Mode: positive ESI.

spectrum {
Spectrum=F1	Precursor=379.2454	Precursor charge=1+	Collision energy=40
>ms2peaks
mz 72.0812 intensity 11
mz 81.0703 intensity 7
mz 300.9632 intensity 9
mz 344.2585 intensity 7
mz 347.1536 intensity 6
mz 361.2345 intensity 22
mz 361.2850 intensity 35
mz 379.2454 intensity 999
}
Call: Ion formula C20H36NaO5+; adduct and structure open. This scan alone may not settle the call. Observed at 390 s.

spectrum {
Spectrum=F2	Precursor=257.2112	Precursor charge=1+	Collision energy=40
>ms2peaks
mz 67.0549 intensity 213 <C5H7+>
mz 75.0267 intensity 345
mz 81.0704 intensity 326 <C6H9+>
mz 83.0859 intensity 235 <C6H11+>
mz 93.0371 intensity 288
mz 95.0860 intensity 460 <C7H11+>
mz 97.1016 intensity 159 <C7H13+>
mz 109.1013 intensity 277 <C8H13+>
mz 123.1170 intensity 164 <C9H15+>
mz 228.9993 intensity 553
mz 229.0212 intensity 158
mz 243.0145 intensity 386
mz 243.1109 intensity 336
mz 243.1953 intensity 999 <C14H27O3+ (CH2 lost)>
}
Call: Ion C15H29O3+, likely [M+H]+ of C15H28O3; structure open. The spectrum may be mixed. Observed at 390 s.

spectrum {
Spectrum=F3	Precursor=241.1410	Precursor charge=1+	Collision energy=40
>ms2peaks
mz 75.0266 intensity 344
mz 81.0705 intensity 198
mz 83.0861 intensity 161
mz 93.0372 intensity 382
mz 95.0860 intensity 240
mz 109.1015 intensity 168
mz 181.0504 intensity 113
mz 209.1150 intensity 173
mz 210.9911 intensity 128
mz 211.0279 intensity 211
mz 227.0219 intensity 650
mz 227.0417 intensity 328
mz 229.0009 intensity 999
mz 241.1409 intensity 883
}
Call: Ion C11H22NaO4+, likely [M+Na]+ of C11H22O4; structure open. The spectrum may be mixed. Observed at 390 s.

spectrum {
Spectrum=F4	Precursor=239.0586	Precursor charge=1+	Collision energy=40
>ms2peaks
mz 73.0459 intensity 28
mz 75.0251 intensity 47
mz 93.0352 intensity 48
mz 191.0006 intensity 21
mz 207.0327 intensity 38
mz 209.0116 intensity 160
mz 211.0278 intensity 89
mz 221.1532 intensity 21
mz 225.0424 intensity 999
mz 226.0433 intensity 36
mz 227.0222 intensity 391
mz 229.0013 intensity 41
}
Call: Likely siloxane background ion. The spectrum may be mixed. Observed at 390 s.

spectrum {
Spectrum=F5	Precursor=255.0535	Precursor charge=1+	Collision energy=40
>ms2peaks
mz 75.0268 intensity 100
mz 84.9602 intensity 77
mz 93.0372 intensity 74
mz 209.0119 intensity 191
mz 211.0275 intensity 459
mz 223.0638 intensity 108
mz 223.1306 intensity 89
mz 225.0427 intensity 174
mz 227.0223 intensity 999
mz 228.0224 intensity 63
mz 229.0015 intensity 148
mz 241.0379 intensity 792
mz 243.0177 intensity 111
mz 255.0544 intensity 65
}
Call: Ranked ion formulas (unconfirmed): C8H15O7S+, score 0.78. Assuming C8H15O7S+: main product ions: 241.0379 C7H13O7S+, 227.0223 C6H11O7S+, 225.0427 C7H13O6S+, 211.0275 C6H11O6S+, 209.0119 C6H9O6S+, 93.0372 C3H9OS+, 75.0268 C3H7S+. Precursor loses C2H4 to 227.0223. The spectrum may be mixed. Observed at 390 s.

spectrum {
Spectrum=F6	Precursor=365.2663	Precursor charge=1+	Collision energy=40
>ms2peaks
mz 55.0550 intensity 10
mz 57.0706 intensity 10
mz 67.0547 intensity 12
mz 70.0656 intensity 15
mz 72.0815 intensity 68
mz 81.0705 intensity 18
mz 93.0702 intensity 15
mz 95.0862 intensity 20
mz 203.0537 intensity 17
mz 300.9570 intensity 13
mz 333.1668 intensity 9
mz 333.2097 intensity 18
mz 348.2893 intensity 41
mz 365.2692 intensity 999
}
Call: Small ions: 95.0862 C7H11+, 93.0702 C7H9+, 81.0705 C6H9+, 72.0815 C4H10N+, 70.0656 C4H8N+, 67.0547 C5H7+, 57.0706 C4H9+, 55.0550 C4H7+. Possible markers: 70.0656 (proline immonium). Observed at 390 s.

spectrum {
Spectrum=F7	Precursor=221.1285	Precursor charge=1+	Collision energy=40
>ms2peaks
mz 58.0658 intensity 276 <C3H8N+>
mz 74.0605 intensity 12 <C3H8NO+>
mz 90.9771 intensity 130
mz 119.0854 intensity 6
mz 146.0602 intensity 8
mz 148.0757 intensity 19 <C9H10NO+ (C3H7NO lost)>
mz 160.0756 intensity 20 <C10H10NO+ (C2H7NO lost)>
mz 221.1286 intensity 999 <C12H17N2O2+ (precursor)>
}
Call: Tentatively O=c1cccc2n1CC1CC2CN(CO)C1 (C12H16N2O2, [M+H]+). The spectrum may be mixed. Observed at 391 s.
Chance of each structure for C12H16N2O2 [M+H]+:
  O=c1cccc2n1CC1CC2CN(CO)C1, p=0.52
  CN1CC2CC(C1)C(O)n1c2cccc1=O, p=0.06
  none of these, p=0.42

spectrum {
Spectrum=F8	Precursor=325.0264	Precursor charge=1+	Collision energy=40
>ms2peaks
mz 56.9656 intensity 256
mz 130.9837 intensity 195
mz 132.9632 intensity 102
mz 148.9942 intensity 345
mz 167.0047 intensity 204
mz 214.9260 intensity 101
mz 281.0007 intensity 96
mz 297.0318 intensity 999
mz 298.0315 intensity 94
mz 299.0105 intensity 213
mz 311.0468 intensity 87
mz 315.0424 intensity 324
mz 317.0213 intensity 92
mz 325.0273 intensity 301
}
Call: Reads as calcium adduct ion (CaC9H17O8S+). The spectrum may be mixed. Observed at 391 s.

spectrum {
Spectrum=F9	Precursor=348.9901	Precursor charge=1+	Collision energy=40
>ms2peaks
mz 56.9655 intensity 21
mz 79.0547 intensity 22 <C6H7+>
mz 105.0705 intensity 31 <C8H9+>
mz 139.0150 intensity 58
mz 145.1010 intensity 20
mz 153.0156 intensity 19
mz 215.0236 intensity 22
mz 216.7544 intensity 70
mz 272.9822 intensity 298
mz 300.9688 intensity 23
mz 331.1492 intensity 58
mz 331.1894 intensity 45
mz 331.2814 intensity 39
mz 348.9900 intensity 999 <C9H18Cl3NaO4P+ (precursor)>
}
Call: [M+Na]+ of C9H18Cl3O4P; probably Tris(1-chloro-2-propyl)phosphate, CC(CCl)OP(=O)(OC(C)CCl)OC(C)CCl or a near isomer. Class: Organic phosphoric acids and derivatives. Observed at 391 s.
Chance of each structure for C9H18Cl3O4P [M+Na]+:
  Tris(1-chloro-2-propyl)phosphate, CC(CCl)OP(=O)(OC(C)CCl)OC(C)CCl, p=0.13
  Tris(3-chloropropyl) phosphate, O=P(OCCCCl)(OCCCCl)OCCCCl, p=0.09
  none of these, p=0.78

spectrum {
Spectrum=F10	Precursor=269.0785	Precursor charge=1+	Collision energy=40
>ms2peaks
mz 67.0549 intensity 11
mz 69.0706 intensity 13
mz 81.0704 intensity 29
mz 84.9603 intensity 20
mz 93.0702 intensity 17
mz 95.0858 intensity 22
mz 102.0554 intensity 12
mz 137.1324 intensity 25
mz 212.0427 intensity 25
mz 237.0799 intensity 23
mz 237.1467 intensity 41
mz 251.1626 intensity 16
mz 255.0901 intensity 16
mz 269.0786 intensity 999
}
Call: Small ions: 102.0554 C4H8NO2+, 95.0858 C7H11+, 93.0702 C7H9+, 81.0704 C6H9+, 69.0706 C5H9+, 67.0549 C5H7+. Observed at 391 s.

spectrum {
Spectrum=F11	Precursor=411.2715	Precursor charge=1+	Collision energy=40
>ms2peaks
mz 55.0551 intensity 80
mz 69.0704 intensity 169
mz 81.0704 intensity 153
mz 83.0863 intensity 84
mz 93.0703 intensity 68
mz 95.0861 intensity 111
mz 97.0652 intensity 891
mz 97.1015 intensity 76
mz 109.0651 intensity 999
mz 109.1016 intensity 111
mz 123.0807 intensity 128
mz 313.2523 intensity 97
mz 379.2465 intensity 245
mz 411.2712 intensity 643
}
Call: Ranked ion formulas (unconfirmed): C27H39OS+, score 0.43. Small ions: 123.0807 C8H11O+, 109.1016 C8H13+, 109.0651 C7H9O+, 97.1015 C7H13+, 97.0652 C6H9O+, 95.0861 C7H11+, 93.0703 C7H9+, 83.0863 C6H11+, 81.0704 C6H9+, 69.0704 C5H9+, 55.0551 C4H7+. The spectrum may be mixed. Observed at 391 s.

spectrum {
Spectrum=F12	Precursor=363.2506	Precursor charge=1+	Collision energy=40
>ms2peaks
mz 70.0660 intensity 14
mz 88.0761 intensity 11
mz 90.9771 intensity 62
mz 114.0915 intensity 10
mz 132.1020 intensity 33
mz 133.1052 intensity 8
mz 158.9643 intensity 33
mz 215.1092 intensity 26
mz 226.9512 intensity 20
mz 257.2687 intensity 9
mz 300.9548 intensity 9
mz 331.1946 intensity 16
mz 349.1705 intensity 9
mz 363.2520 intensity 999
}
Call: Small ions: 114.0915 C6H12NO+, 88.0761 C4H10NO+, 70.0660 C4H8N+. Possible markers: 70.0660 (proline immonium). Observed at 392 s.

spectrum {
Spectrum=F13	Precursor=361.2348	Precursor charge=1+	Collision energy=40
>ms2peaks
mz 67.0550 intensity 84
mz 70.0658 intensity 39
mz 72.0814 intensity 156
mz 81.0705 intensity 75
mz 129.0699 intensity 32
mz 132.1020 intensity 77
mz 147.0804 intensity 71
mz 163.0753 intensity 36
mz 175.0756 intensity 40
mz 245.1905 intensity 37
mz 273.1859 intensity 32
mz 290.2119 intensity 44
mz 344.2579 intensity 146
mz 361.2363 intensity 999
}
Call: Small ions: 129.0699 C10H9+, 81.0705 C6H9+, 72.0814 C4H10N+, 70.0658 C4H8N+, 67.0550 C5H7+. Possible markers: 70.0658 (proline immonium). Observed at 392 s.

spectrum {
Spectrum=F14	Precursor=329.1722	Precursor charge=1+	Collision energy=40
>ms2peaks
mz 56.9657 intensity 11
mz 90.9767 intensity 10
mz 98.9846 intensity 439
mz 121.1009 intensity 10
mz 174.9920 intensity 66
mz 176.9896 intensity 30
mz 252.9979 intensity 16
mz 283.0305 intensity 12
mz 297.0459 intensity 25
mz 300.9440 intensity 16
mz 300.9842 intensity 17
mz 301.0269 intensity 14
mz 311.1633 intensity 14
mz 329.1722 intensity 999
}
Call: Not annotated. Observed at 392 s.

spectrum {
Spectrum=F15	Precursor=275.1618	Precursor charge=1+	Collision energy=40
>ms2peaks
mz 67.0549 intensity 111 <C5H7+>
mz 81.0705 intensity 126 <C6H9+>
mz 91.0546 intensity 213 <C7H7+>
mz 93.0703 intensity 100 <C7H9+>
mz 95.0861 intensity 108 <C7H11+>
mz 105.0702 intensity 352 <C8H9+>
mz 119.0857 intensity 232 <C9H11+>
mz 131.0858 intensity 115 <C10H11+>
mz 133.1014 intensity 246 <C10H13+>
mz 145.1010 intensity 127 <C11H13+>
mz 147.1166 intensity 177 <C11H15+>
mz 215.7755 intensity 152
mz 257.1903 intensity 101
mz 275.1632 intensity 999 <C15H24NaO3+ (precursor)>
}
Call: Ion formula probably C15H24NaO3+. This scan alone may not settle the call. The spectrum may be mixed. Observed at 392 s.

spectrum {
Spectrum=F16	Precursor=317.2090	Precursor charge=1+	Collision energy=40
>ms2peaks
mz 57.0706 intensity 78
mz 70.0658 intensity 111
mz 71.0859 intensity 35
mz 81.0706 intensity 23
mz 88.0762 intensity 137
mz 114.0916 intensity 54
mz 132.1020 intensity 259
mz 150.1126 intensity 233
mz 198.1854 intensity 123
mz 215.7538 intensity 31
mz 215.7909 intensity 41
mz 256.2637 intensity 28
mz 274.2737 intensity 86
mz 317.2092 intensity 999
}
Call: Small ions: 150.1126 C6H16NO3+, 114.0916 C6H12NO+, 88.0762 C4H10NO+, 81.0706 C6H9+, 71.0859 C5H11+, 70.0658 C4H8N+, 57.0706 C4H9+. Possible markers: 70.0658 (proline immonium). The spectrum may be mixed. Observed at 392 s.

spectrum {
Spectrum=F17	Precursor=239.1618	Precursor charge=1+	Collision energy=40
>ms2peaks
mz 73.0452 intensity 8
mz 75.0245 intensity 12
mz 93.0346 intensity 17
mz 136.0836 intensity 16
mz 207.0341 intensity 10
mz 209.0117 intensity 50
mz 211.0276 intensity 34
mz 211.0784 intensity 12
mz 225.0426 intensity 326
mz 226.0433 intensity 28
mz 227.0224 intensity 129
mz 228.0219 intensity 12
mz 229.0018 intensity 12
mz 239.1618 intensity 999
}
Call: Likely siloxane background ion. Observed at 392 s.

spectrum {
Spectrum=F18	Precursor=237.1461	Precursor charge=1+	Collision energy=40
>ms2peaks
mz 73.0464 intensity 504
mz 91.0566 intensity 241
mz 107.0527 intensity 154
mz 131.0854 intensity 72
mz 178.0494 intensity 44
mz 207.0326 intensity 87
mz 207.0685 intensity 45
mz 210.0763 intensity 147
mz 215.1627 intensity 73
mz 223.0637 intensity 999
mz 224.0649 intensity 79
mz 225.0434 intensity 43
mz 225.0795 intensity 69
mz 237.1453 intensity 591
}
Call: Ion formula C12H22NaO3+; adduct and structure open. This scan alone may not settle the call. The spectrum may be mixed. Observed at 392 s.

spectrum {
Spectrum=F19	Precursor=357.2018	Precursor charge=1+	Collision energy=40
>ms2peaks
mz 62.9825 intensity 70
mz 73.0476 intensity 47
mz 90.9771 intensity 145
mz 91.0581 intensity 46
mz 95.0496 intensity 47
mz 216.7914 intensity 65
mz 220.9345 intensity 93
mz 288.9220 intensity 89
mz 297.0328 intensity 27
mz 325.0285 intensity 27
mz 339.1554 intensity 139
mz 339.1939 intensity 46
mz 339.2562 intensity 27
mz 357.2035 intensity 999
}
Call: Ion formula probably C17H29N2O6+. This spectrum alone may not be enough to confirm it. Observed at 392 s.

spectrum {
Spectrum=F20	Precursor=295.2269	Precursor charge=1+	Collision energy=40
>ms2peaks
mz 57.0707 intensity 344 <C4H9+>
mz 67.0549 intensity 629 <C5H7+>
mz 81.0704 intensity 532 <C6H9+>
mz 84.9603 intensity 540
mz 90.9772 intensity 902
mz 93.0704 intensity 298 <C7H9+>
mz 95.0861 intensity 329 <C7H11+>
mz 107.0857 intensity 305 <C8H11+>
mz 109.1015 intensity 294 <C8H13+>
mz 137.0598 intensity 287 <C8H9O2+>
mz 158.9645 intensity 399
mz 277.1775 intensity 293
mz 277.2129 intensity 999
mz 295.2237 intensity 334
}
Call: Ion formula C18H31O3+; adduct and structure open. The spectrum may be mixed. Observed at 393 s.

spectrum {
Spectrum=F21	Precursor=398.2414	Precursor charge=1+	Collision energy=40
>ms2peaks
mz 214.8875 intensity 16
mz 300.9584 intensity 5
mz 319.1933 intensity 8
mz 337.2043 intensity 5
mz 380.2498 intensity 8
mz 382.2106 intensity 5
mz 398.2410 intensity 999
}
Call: Ion formula C21H33N3NaO3+; adduct and structure open. Another ion of the same compound would help confirm this. Observed at 393 s.

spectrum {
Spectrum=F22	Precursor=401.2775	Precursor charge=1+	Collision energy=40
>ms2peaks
mz 105.0701 intensity 7 <C8H9+>
mz 119.0855 intensity 10 <C9H11+>
mz 383.2670 intensity 10 <C22H36N2NaO2+ (H2O lost)>
mz 401.2774 intensity 999 <C22H38N2NaO3+ (precursor)>
}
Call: Ion C22H38N2NaO3+, likely [M+Na]+ of C22H38N2O3; structure open. Observed at 393 s.
Chance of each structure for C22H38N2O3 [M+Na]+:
  CC(=O)NC1CCC2(C)CCC(C(C)C(=O)N3CCCCC3)C(O)C2C1C, p=0.13
  CC(=O)NC1CCC2(C)CCC(C(C)C(=O)NC3CCCC3)C(O)C2C1C, p=0.12
  CNC1(C)CCC(C2(C)CCC(C(C)(C)NC=O)O2)C2(O)C=C(C)CCC12, p=0.08
  CCC(=O)NC1CCC2(C)CCC(C(C)C(=O)N3CCCC3)C(O)C2C1C (in silico), p=0.03
  none of these, p=0.64

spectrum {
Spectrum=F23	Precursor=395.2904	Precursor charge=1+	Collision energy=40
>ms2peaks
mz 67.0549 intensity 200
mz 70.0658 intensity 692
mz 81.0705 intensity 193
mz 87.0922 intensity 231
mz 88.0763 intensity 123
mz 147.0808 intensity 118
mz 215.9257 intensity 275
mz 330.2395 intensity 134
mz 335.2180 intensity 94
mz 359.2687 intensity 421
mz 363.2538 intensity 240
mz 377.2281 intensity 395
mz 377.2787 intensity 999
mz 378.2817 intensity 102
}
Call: Ion C22H39N2O4+, likely [M+H]+ of C22H38N2O4; structure open. The spectrum may be mixed. Observed at 393 s.

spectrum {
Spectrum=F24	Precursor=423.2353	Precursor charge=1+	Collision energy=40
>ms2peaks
mz 64.9782 intensity 26
mz 81.0709 intensity 30 <C6H9+>
mz 82.9460 intensity 20
mz 90.9772 intensity 38
mz 95.0863 intensity 25 <C7H11+>
mz 203.0780 intensity 20
mz 258.1875 intensity 20
mz 268.1718 intensity 21
mz 300.9389 intensity 24
mz 300.9781 intensity 20
mz 355.1890 intensity 35
mz 377.2153 intensity 23
mz 379.2470 intensity 161 <C20H36NaO5+ (CO2 lost)>
mz 423.2384 intensity 999 <C21H36NaO7+ (precursor)>
}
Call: Ion formula probably C21H36NaO7+. This spectrum alone may not be enough to confirm it. The spectrum may be mixed. Observed at 393 s.

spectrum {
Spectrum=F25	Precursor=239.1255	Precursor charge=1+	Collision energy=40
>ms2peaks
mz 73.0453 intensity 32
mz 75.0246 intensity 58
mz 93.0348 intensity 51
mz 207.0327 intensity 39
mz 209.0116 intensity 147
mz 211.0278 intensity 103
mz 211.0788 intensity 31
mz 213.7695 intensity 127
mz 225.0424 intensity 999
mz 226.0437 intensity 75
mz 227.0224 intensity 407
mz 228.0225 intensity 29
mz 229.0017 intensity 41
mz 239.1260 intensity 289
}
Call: Likely siloxane background ion. The spectrum may be mixed. Observed at 394 s.

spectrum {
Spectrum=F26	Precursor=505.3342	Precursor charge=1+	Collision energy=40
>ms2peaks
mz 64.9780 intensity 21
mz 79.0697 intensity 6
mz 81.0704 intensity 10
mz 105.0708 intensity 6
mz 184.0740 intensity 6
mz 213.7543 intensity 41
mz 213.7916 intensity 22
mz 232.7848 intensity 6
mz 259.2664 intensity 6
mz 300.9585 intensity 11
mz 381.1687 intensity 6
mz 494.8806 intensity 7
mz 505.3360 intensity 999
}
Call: Ion formula probably C26H49O9+. Another ion of the same compound would help confirm this. Observed at 394 s.

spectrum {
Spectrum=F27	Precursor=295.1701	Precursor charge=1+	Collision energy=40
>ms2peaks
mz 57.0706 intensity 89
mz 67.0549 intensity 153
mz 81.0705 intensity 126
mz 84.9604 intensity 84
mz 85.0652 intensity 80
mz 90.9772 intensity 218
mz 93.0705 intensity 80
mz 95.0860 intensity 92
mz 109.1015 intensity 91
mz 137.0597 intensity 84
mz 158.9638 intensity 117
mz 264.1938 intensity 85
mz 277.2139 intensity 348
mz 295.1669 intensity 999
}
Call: Small ions: 109.1015 C8H13+, 95.0860 C7H11+, 93.0705 C7H9+, 85.0652 C5H9O+, 81.0705 C6H9+, 67.0549 C5H7+, 57.0706 C4H9+. The spectrum may be mixed. Observed at 394 s.

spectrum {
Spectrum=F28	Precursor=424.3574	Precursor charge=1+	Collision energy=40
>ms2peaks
mz 55.0550 intensity 23 <C4H7+>
mz 69.0706 intensity 24 <C5H9+>
mz 81.0705 intensity 22 <C6H9+>
mz 83.0861 intensity 21 <C6H11+>
mz 90.9771 intensity 93
mz 95.0860 intensity 28 <C7H11+>
mz 109.1013 intensity 20 <C8H13+>
mz 159.1174 intensity 19 <C12H15+>
mz 220.9350 intensity 49
mz 222.2217 intensity 24 <C15H28N+>
mz 258.1853 intensity 109 <C17H24NO+>
mz 288.9223 intensity 66
mz 357.2013 intensity 29
mz 424.3578 intensity 999 <C29H46NO+ (precursor)>
}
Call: Ion formula probably C29H46NO+. Another ion of the same compound would help confirm this. Observed at 394 s.

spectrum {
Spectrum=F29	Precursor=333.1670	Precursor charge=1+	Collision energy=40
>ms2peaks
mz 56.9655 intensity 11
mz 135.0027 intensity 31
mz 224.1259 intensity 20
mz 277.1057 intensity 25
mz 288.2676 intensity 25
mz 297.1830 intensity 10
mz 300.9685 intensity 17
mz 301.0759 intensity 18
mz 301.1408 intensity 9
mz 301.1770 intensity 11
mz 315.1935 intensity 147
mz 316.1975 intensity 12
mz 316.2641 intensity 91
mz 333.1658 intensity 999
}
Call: No annotation. The spectrum may be mixed. Observed at 394 s.

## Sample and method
Sample origin: Triticum aestivum
Acquired on: Thermo Q Exactive HF-X Orbitrap
Sample: strain: Zhengmai 7698; material: grain; method: positive polarity, C18; extract: 80% methanol; sample source: wheat grains; chromatography: Reversed phase; Thermo Hypersil GOLD C18 (100 x 2.1mm, 1.9um)
Data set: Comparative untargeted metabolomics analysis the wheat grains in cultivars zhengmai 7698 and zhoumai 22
